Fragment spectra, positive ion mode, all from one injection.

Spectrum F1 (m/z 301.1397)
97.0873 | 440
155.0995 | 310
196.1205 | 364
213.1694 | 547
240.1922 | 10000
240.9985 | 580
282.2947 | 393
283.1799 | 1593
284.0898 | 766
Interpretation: Tentative composition C16H22NaO4+. A better scan would help confirm this. Eluted at 571 s.

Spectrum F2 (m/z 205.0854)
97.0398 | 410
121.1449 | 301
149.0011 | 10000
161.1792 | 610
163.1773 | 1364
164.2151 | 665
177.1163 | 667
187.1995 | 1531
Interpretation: Tentative composition C12H13O3+. A better scan would help confirm this. Some main peaks are unassigned, so the spectrum may be mixed. Eluted at 573 s.

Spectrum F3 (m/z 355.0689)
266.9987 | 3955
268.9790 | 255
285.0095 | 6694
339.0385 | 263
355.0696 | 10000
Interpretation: Likely siloxane background ion. (p = 0.95). Eluted at 574 s.

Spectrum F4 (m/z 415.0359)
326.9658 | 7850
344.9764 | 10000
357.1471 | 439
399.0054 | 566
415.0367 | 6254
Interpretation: Likely inorganic or metal-containing ion. (p = 0.80). Eluted at 578 s.

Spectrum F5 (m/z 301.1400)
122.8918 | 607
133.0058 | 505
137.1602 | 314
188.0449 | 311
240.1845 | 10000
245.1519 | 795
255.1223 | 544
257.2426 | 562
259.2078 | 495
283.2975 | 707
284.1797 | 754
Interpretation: Ion formula C16H22NaO4+; adduct and structure open. This ion alone may not settle the call. Eluted at 581 s.

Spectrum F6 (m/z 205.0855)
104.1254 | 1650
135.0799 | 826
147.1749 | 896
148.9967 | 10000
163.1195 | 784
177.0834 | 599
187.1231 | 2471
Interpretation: Tentative composition C12H13O3+. A better scan would help confirm this. Some main peaks are unassigned, so the spectrum may be mixed. Eluted at 582 s.

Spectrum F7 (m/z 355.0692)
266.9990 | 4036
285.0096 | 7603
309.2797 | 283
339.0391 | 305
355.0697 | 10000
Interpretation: Likely siloxane background ion. (p = 0.95). Eluted at 592 s.

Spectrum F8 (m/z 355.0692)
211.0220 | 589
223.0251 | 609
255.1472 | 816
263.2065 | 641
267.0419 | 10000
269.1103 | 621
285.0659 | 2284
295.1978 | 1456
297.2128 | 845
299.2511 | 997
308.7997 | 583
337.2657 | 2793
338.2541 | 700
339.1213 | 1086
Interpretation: Likely siloxane background ion. A better scan would help confirm this. (p = 0.93). Eluted at 593 s.

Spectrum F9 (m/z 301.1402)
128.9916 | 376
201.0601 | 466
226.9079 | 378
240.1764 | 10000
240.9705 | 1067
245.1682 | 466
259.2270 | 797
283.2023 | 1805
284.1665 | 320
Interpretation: Tentative composition C16H22NaO4+. A better scan would help confirm this. Eluted at 595 s.

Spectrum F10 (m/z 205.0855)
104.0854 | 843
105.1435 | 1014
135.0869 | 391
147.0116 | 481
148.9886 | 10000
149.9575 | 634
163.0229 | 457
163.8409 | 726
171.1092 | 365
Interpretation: Tentative composition C12H13O3+. A better scan would help confirm this. Some main peaks are unassigned, so the spectrum may be mixed. Eluted at 596 s.

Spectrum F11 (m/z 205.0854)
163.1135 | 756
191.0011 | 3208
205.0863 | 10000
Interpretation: Tentative composition C12H13O3+. A better scan would help confirm this. Eluted at 606 s.

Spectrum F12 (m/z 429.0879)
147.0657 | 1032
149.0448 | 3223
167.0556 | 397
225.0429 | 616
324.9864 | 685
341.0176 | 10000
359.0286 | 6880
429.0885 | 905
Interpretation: Likely siloxane background ion. (p = 0.95). Eluted at 608 s.

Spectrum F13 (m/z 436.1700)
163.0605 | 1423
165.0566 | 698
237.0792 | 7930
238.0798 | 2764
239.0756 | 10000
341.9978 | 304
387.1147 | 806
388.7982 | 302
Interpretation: Candidate ion formulas, none certain: C20H26N3O8+ (score 0.67, explains 78%). The first would be C20H25N3O8 as [M+H]+. Assuming C20H26N3O8+: assigned ions: 239.0756 C8H15O8+, 163.0605 C6H11O5+. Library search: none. Eluted at 611 s.

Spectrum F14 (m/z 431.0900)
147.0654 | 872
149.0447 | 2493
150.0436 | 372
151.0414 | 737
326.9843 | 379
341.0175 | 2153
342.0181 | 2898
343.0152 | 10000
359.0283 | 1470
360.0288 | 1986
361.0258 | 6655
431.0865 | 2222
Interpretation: Likely inorganic or metal-containing ion. A better scan would help confirm this. (p = 0.78). Eluted at 613 s.

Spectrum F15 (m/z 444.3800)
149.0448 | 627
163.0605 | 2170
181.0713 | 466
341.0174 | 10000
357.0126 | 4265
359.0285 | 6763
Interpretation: Likely siloxane background ion. (p = 0.95). Eluted at 614 s.

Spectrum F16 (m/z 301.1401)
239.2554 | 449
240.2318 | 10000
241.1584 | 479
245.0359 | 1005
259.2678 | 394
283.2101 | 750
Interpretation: Ion formula C16H22NaO4+; adduct and structure open. This ion alone may not settle the call. Eluted at 615 s.

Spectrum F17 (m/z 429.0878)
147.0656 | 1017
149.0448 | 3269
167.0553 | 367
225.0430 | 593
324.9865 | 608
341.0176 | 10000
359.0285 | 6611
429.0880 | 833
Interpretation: Likely siloxane background ion. (p = 0.95). Eluted at 617 s.

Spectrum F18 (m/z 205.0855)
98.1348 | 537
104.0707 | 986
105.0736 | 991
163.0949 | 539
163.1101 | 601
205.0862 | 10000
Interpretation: Tentative composition C12H13O3+. A better scan would help confirm this. Eluted at 619 s.

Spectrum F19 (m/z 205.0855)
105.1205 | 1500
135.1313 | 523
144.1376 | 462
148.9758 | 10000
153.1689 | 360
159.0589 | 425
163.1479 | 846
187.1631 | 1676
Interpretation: Tentative composition C12H13O3+. A better scan would help confirm this. Some main peaks are unassigned, so the spectrum may be mixed. Eluted at 620 s.

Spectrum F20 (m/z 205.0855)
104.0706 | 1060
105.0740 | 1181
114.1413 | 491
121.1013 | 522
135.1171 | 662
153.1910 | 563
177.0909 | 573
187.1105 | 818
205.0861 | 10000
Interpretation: Tentative composition C12H13O3+. A better scan would help confirm this. Eluted at 626 s.

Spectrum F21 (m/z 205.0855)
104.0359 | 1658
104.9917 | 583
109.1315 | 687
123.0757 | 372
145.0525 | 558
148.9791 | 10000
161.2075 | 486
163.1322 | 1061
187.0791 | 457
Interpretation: Tentative composition C12H13O3+. A better scan would help confirm this. Some main peaks are unassigned, so the spectrum may be mixed. Eluted at 627 s.

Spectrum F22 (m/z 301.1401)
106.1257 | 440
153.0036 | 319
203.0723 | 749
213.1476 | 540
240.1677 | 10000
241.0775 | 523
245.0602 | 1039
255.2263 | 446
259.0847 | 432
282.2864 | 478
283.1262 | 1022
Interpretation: Ion formula C16H22NaO4+; adduct and structure open. This ion alone may not settle the call. Eluted at 630 s.

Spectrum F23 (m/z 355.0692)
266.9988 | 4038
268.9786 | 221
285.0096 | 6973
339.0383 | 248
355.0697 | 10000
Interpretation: Likely siloxane background ion. (p = 0.95). Eluted at 630 s.

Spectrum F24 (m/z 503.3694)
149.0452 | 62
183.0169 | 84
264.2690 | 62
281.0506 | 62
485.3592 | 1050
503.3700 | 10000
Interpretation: Tentative composition C29H52NaO5+. (p = 0.64). Eluted at 631 s.
Fragment ions: 503.3700 C29H52NaO5+ precursor; 485.3592 C29H50NaO4+ (loss of H2O); 149.0452 C5H9O5+

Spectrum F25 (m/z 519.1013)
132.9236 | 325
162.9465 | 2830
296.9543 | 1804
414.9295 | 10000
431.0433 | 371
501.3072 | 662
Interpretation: Likely siloxane background ion. A better scan would help confirm this. (p = 0.93). Eluted at 634 s.

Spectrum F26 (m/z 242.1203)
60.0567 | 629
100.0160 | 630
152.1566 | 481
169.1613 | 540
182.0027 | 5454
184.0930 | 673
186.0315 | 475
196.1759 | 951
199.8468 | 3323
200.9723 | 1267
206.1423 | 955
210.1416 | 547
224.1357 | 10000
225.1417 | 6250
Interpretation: Tentative composition C12H20NO2S+. A better scan would help confirm this. Some main peaks are unassigned, so the spectrum may be mixed. Eluted at 638 s.

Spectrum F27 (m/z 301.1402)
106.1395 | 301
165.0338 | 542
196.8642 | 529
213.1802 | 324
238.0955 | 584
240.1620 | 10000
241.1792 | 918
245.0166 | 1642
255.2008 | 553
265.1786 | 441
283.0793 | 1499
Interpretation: Tentative composition C16H22NaO4+. A better scan would help confirm this. Eluted at 639 s.

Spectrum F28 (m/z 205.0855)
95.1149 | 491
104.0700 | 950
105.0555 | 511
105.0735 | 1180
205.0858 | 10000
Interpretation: Tentative composition C12H13O3+. A better scan would help confirm this. Eluted at 640 s.

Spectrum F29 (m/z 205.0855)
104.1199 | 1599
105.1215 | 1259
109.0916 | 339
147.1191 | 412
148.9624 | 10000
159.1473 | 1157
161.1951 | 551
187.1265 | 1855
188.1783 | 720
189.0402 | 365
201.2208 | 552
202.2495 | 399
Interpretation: Tentative composition C12H13O3+. A better scan would help confirm this. Some main peaks are unassigned, so the spectrum may be mixed. Eluted at 640 s.

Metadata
Organism or sample type: Homo sapiens
Instrument: LTQ Velos ETD
Study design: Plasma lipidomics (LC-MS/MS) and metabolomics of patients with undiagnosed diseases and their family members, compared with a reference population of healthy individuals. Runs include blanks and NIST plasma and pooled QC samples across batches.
Material: blood plasma
Clinical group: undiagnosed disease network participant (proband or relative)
Method: LC-MS/MS lipidomics, positive mode
Dataset: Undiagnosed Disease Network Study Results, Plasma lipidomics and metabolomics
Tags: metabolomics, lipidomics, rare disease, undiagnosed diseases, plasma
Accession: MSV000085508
